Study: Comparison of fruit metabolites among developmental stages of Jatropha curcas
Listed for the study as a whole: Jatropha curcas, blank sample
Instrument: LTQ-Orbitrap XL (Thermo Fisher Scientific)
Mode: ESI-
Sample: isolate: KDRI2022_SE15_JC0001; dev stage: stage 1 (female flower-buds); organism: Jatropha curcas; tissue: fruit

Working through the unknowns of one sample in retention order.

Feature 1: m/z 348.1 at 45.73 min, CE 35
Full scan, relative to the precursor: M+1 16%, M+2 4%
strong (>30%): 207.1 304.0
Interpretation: Tentatively Ampicillin, CC1(C)SC2C(NC(=O)C(N)c3ccccc3)C(=O)N2C1C(=O)O or a related isomer (C16H19N3O4S, [M-H]-). This scan alone may not settle the call.
Candidates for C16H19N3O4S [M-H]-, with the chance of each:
- Ampicillin, CC1(C)SC2C(NC(=O)C(N)c3ccccc3)C(=O)N2C1C(=O)O (0.68)
- Penicillin T, CC1(C)SC2C(NC(=O)Cc3ccc(N)cc3)C(=O)N2C1C(=O)O (0.03)
- other (0.29)

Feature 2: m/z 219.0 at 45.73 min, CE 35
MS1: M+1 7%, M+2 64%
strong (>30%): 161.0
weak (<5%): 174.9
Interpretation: Ion formula C8H5Cl2O3-; adduct and structure open. This scan alone may not settle the call.

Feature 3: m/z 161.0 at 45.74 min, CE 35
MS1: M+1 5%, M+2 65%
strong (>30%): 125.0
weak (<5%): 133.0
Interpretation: Ion formula probably C6H3Cl2O-. This scan alone may not settle the call.

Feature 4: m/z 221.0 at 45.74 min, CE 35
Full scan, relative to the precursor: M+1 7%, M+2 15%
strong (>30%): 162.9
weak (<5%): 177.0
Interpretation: Ion formula C8H5Cl2O3-; adduct and structure open. What was isolated is the M+2 isotope of that ion.

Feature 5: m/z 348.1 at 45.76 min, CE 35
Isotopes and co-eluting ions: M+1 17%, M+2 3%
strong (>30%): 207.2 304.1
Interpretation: Ion formula probably C16H18N3O4S-. This scan alone may not settle the call.

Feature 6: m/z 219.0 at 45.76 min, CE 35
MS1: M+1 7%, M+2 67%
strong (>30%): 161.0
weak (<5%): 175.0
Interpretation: Ion formula C8H5Cl2O3-; adduct and structure open.

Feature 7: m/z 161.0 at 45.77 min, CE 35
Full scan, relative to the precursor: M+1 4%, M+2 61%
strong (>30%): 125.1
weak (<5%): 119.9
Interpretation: Ion formula probably C6H3Cl2O-. This scan alone may not settle the call.

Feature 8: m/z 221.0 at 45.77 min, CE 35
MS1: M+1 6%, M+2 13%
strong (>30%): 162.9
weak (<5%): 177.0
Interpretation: Ion formula probably C8H5Cl2O3-. What was isolated is the M+2 isotope of that ion.

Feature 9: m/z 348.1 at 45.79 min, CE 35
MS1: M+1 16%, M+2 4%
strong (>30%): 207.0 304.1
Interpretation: Tentatively Ampicillin, CC1(C)SC2C(NC(=O)C(N)c3ccccc3)C(=O)N2C1C(=O)O or a related isomer (C16H19N3O4S, [M-H]-). This scan alone may not settle the call.
Candidates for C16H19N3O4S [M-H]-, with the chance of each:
- Ampicillin, CC1(C)SC2C(NC(=O)C(N)c3ccccc3)C(=O)N2C1C(=O)O (0.56)
- CC1(C)SC2CN(NC(=O)Cc3ccccc3)C(=O)N2C1C(=O)O (0.06)
- Penicillin T, CC1(C)SC2C(NC(=O)Cc3ccc(N)cc3)C(=O)N2C1C(=O)O (0.06)
- cephradine, CC1=C(C(=O)O)N2C(=O)C(NC(=O)C(N)C3=CCC=CC3)C2SC1 (0.04)
- other (0.28)

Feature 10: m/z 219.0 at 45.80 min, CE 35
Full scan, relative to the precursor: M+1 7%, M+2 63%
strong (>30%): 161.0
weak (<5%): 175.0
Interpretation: Ion formula probably C8H5Cl2O3-. This scan alone may not settle the call.

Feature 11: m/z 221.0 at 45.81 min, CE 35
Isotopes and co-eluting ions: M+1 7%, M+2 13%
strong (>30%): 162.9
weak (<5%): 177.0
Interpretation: Ion formula C8H5Cl2O3-; adduct and structure open. What was isolated is the M+2 isotope of that ion.

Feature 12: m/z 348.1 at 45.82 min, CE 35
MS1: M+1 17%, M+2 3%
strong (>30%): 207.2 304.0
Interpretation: Ion formula probably C16H18N3O4S-. This scan alone may not settle the call.

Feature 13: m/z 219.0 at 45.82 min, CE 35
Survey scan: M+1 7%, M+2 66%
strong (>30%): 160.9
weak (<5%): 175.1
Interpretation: Ion formula probably C8H5Cl2O3-.

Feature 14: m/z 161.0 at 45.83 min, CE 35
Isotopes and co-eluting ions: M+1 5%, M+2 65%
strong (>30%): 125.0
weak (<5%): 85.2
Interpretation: Ion formula probably C6H3Cl2O-. This scan alone may not settle the call.

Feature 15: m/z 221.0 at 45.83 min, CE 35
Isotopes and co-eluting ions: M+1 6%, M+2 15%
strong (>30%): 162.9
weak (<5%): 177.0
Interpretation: Ion formula probably C8H5Cl2O3-. What was isolated is the M+2 isotope of that ion.

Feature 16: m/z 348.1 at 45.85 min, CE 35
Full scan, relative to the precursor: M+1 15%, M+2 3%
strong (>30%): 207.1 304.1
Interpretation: Ion formula probably C16H18N3O4S-. This scan alone may not settle the call.

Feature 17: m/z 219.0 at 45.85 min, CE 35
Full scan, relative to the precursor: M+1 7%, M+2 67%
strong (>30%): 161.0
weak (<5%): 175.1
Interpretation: Ion formula probably C8H5Cl2O3-.

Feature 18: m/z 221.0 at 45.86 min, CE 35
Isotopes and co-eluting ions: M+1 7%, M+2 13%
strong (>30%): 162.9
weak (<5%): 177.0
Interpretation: Ion formula C8H5Cl2O3-; adduct and structure open. What was isolated is the M+2 isotope of that ion.

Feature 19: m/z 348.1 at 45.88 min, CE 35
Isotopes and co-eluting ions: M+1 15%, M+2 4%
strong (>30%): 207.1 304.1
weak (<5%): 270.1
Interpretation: Tentatively Ampicillin, CC1(C)SC2C(NC(=O)C(N)c3ccccc3)C(=O)N2C1C(=O)O or a related isomer (C16H19N3O4S, [M-H]-). This scan alone may not settle the call.
Candidates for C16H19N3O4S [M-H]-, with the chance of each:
- Ampicillin, CC1(C)SC2C(NC(=O)C(N)c3ccccc3)C(=O)N2C1C(=O)O (0.68)
- Penicillin T, CC1(C)SC2C(NC(=O)Cc3ccc(N)cc3)C(=O)N2C1C(=O)O (0.03)
- other (0.29)

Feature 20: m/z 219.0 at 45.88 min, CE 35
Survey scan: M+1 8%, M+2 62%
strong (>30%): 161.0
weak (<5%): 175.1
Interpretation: Ion formula probably C8H5Cl2O3-. This scan alone may not settle the call.

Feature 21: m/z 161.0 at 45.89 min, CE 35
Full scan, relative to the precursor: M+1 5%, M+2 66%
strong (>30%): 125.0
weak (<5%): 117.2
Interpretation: Ion formula probably C6H3Cl2O-. This scan alone may not settle the call.

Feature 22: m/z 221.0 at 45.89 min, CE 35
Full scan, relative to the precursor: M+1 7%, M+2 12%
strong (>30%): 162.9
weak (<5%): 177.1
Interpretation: Ion formula probably C8H5Cl2O3-. What was isolated is the M+2 isotope of that ion.

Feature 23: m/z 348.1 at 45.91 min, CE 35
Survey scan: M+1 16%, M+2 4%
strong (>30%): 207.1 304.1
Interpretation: Tentatively Ampicillin, CC1(C)SC2C(NC(=O)C(N)c3ccccc3)C(=O)N2C1C(=O)O or a related isomer (C16H19N3O4S, [M-H]-). This scan alone may not settle the call.
Candidates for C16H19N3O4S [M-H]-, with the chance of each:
- Ampicillin, CC1(C)SC2C(NC(=O)C(N)c3ccccc3)C(=O)N2C1C(=O)O (0.68)
- Penicillin T, CC1(C)SC2C(NC(=O)Cc3ccc(N)cc3)C(=O)N2C1C(=O)O (0.03)
- other (0.29)

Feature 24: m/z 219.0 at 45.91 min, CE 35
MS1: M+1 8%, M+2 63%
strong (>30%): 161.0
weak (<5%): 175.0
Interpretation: Ion formula probably C8H5Cl2O3-.

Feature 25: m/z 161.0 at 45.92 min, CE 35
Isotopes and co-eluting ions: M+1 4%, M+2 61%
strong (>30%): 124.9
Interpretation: Ion formula probably C6H3Cl2O-. This scan alone may not settle the call.

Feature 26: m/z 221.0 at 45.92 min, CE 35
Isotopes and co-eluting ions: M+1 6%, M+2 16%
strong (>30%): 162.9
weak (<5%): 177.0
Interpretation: Ion formula probably C8H5Cl2O3-. What was isolated is the M+2 isotope of that ion.

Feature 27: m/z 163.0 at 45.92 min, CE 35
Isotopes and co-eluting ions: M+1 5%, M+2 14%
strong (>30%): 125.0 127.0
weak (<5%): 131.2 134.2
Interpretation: Ion formula probably C6H3Cl2O-. What was isolated is the M+2 isotope of that ion.

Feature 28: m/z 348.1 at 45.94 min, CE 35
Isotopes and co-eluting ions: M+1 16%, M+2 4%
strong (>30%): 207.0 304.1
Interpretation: Tentatively Ampicillin, CC1(C)SC2C(NC(=O)C(N)c3ccccc3)C(=O)N2C1C(=O)O or a related isomer (C16H19N3O4S, [M-H]-). This scan alone may not settle the call.
Candidates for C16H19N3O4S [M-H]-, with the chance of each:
- Ampicillin, CC1(C)SC2C(NC(=O)C(N)c3ccccc3)C(=O)N2C1C(=O)O (0.54)
- Penicillin T, CC1(C)SC2C(NC(=O)Cc3ccc(N)cc3)C(=O)N2C1C(=O)O (0.04)
- other (0.42)

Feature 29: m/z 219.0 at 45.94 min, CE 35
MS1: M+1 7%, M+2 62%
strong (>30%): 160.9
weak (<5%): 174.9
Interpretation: Ion formula probably C8H5Cl2O3-. This scan alone may not settle the call.
